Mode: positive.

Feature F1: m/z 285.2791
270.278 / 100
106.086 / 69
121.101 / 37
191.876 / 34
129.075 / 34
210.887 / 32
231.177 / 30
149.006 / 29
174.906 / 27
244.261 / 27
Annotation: Unassigned. Retention time: 7.4 min.

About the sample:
Organism: Homo sapiens
Acquired on: maXis
Study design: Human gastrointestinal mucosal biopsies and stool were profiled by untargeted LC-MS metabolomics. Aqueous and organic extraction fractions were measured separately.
Method: aqueous extract, maXis
Material: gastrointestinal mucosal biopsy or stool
Data set: Human dataset
